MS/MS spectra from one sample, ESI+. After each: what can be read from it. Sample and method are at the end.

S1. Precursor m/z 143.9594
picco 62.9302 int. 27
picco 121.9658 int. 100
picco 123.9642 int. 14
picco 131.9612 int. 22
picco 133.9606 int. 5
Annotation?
Likely inorganic or metal-containing ion. Retention time: 730 s.

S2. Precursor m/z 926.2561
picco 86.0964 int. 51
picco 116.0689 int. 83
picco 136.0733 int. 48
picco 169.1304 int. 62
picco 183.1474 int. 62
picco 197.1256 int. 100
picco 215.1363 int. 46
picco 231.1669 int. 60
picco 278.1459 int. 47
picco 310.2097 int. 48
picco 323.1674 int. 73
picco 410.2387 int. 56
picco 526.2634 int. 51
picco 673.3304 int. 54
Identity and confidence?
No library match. No confident formula. By mass alone: 116.0689 C5H10NO2+, 86.0964 C5H12N+. Commonly read as 86.0964 (leucine or isoleucine immonium), though other structures fit. Retention time: 316 s.

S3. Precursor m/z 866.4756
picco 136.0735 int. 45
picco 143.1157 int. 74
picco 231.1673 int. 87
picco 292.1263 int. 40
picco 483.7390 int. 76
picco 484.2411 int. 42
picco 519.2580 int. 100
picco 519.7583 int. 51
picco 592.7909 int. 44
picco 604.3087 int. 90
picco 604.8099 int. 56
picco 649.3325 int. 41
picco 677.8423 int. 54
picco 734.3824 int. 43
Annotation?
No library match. No confident formula. Retention time: 315 s.

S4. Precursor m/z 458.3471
picco 89.0594 int. 36
picco 121.0644 int. 100 C8H9O+
picco 122.0662 int. 14
picco 133.0856 int. 44
picco 147.0788 int. 23 C10H11O+
picco 149.0949 int. 11 C10H13O+
picco 165.0892 int. 59 C10H13O2+
picco 177.1100 int. 14
picco 209.1156 int. 19 C12H17O3+
picco 247.2042 int. 77 C17H27O+
picco 291.2306 int. 38
picco 315.1770 int. 53 C16H27O6+
picco 337.1634 int. 15
picco 441.3242 int. 13 C25H45O6+ (loss of NH3)
Which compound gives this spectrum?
Tentatively CCCCCCC(C)(C)c1ccc(OCCOCCOCCOCCOCCO)cc1 or a related isomer (C25H44O6, [M+NH4]+). Likely class: Benzene and substituted derivatives. Retention time: 462 s.
Chance of each structure for C25H44O6 [M+NH4]+: CCCCCCC(C)(C)c1ccc(OCCOCCOCCOCCOCCO)cc1: 0.43; CCCCCCCCCc1ccc(OCCOCCOCCOCCOCCO)cc1: 0.11; CCCCCC(C)(CC)c1ccc(OCCOCCOCCOCCOCCO)cc1: 0.04; CCC(C)CCC(CC)c1ccc(OCCOCCOCCOCCOCCO)cc1: 0.04; other: 0.38

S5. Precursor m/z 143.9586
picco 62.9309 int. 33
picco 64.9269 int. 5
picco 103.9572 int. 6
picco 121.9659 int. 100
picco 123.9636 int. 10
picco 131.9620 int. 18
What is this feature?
Likely inorganic or metal-containing ion. Retention time: 760 s.

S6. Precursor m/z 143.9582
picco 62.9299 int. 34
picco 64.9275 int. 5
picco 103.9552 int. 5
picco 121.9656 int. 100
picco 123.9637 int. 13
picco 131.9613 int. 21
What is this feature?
Likely inorganic or metal-containing ion. Retention time: 729 s.

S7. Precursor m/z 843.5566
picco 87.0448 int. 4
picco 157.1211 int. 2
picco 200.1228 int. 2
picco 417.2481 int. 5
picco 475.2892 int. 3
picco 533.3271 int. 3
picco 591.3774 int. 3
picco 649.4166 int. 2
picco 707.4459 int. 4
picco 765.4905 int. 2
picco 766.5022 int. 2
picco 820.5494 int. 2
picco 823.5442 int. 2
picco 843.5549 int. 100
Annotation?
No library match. No confident formula. Precursor loses HF to 823.5442. By mass alone: 87.0448 C4H7O2+. Retention time: 648 s.

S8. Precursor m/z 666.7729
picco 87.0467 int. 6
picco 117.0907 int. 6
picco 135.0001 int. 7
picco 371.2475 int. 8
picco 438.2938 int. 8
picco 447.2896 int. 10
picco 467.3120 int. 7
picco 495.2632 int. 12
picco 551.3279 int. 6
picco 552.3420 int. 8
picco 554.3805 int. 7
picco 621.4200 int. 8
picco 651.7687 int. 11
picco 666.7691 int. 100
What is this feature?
Likely inorganic or metal-containing ion. A better scan would help confirm this. Retention time: 707 s.

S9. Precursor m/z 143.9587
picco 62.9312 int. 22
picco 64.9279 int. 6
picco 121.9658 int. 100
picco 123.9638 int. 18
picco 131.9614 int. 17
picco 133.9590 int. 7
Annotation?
Likely inorganic or metal-containing ion. Retention time: 724 s.

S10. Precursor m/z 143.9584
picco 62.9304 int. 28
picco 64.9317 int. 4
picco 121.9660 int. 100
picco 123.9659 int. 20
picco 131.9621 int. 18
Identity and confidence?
Likely inorganic or metal-containing ion. Retention time: 773 s.

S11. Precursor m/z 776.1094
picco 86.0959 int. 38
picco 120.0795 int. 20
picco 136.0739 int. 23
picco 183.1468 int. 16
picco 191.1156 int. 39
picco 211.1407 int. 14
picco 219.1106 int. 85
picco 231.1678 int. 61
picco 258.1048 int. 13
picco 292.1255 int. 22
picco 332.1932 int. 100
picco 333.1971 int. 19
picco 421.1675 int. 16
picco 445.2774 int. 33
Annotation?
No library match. No confident formula. By mass alone: 86.0959 C5H12N+. Commonly read as 86.0959 (leucine or isoleucine immonium), though other structures fit. Retention time: 317 s.

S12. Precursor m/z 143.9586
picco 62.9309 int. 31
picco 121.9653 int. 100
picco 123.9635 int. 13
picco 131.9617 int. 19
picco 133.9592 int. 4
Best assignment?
Likely inorganic or metal-containing ion. Retention time: 714 s.

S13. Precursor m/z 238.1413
picco 94.0642 int. 3
picco 107.0742 int. 3
picco 109.0632 int. 9 C7H9O+
picco 119.0824 int. 3
picco 121.0876 int. 4 C5H13O3+
picco 136.1113 int. 28 C9H14N+
picco 137.0939 int. 5
picco 148.0733 int. 18
picco 149.0784 int. 6
picco 150.1248 int. 9
picco 162.0869 int. 4
picco 178.1211 int. 100 C11H16NO+ (loss of C2H4O2)
picco 179.1247 int. 10
picco 238.1415 int. 17 C13H20NO3+ (precursor)
What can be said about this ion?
Ion C13H20NO3+, likely [M+H]+ of C13H19NO3; structure open. A better scan would help confirm this. Retention time: 330 s.

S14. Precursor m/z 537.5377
picco 281.2953 int. 13 C18H37N2+
picco 282.2804 int. 100 C18H36NO+
picco 283.2833 int. 17
picco 299.3069 int. 22 C18H39N2O+
picco 300.3109 int. 3
picco 535.3269 int. 5
picco 537.5360 int. 4 C34H69N2O2+ (precursor)
What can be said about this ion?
Tentatively N-[2-(hexadecanoylamino)ethyl]hexadecanamide, CCCCCCCCCCCCCCCC(=O)NCCNC(=O)CCCCCCCCCCCCCCC or a related isomer (C34H68N2O2, [M+H]+). Likely class: Fatty Acyls. Retention time: 717 s.
Chance of each structure for C34H68N2O2 [M+H]+: N-[2-(hexadecanoylamino)ethyl]hexadecanamide, CCCCCCCCCCCCCCCC(=O)NCCNC(=O)CCCCCCCCCCCCCCC: 0.68; other: 0.32

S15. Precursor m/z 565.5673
picco 135.0024 int. 4
picco 158.9621 int. 3
picco 281.2958 int. 14 C18H37N2+
picco 282.2798 int. 91 C18H36NO+
picco 283.2821 int. 15
picco 299.3053 int. 25 C18H39N2O+
picco 309.3247 int. 15 C20H41N2+
picco 310.3098 int. 100 C20H40NO+
picco 311.3141 int. 20
picco 312.3148 int. 3
picco 327.3391 int. 21 C20H43N2O+
picco 328.3397 int. 8
picco 563.3749 int. 3
picco 565.5648 int. 11 C36H73N2O2+ (precursor)
Annotation?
Tentatively N-[2-(hexadecanoylamino)ethyl]octadecanamide, CCCCCCCCCCCCCCCCCC(=O)NCCNC(=O)CCCCCCCCCCCCCCC or a related isomer (C36H72N2O2, [M+H]+). Likely class: Fatty Acyls. Retention time: 784 s.
Chance of each structure for C36H72N2O2 [M+H]+: N-[2-(hexadecanoylamino)ethyl]octadecanamide, CCCCCCCCCCCCCCCCCC(=O)NCCNC(=O)CCCCCCCCCCCCCCC: 0.64; other: 0.36

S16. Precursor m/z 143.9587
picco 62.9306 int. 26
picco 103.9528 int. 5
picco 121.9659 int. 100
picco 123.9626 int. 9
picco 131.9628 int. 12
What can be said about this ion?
Likely inorganic or metal-containing ion. Retention time: 765 s.

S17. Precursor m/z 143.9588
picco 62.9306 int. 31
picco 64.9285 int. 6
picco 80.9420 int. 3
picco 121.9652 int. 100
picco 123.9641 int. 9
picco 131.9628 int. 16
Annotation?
Likely inorganic or metal-containing ion. Retention time: 750 s.

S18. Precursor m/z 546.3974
picco 89.0602 int. 13
picco 121.0630 int. 25 C8H9O+
picco 133.0854 int. 55
picco 165.0896 int. 32 C10H13O2+
picco 177.1136 int. 26
picco 247.2056 int. 100 C17H27O+
picco 248.2076 int. 28
picco 291.2311 int. 83 C19H31O2+
picco 292.2345 int. 29
picco 315.1772 int. 13 C16H27O6+
picco 403.2314 int. 31 C20H35O8+
picco 529.3719 int. 32 C29H53O8+ (loss of NH3)
picco 530.3704 int. 16 C28H52NO8+ (loss of CH4)
picco 546.3979 int. 14 C29H56NO8+ (precursor)
Best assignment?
Tentatively CCCCCCCCCc1ccc(OCCOCCOCCOCCOCCOCCOCCO)cc1 or a related isomer (C29H52O8, [M+NH4]+). Retention time: 457 s.
Chance of each structure for C29H52O8 [M+NH4]+: CCCCCCCCCc1ccc(OCCOCCOCCOCCOCCOCCOCCO)cc1: 0.21; CCCCCCC(C)(C)c1ccc(OCCOCCOCCOCCOCCOCCOCCO)cc1: 0.17; other: 0.62

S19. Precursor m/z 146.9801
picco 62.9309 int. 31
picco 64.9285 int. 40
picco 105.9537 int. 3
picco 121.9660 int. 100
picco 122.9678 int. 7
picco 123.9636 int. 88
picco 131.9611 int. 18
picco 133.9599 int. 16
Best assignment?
Likely inorganic or metal-containing ion. Retention time: 787 s.

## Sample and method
Source given for the study: food metagenome
Mass spectrometer: maXis
Method: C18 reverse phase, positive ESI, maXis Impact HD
Extract: ethanol-water
Material: food
Study: GFOP - Food - Plate1-26;28
Keywords: Food, Global FoodOmics, GFOP, Beverage
Accession: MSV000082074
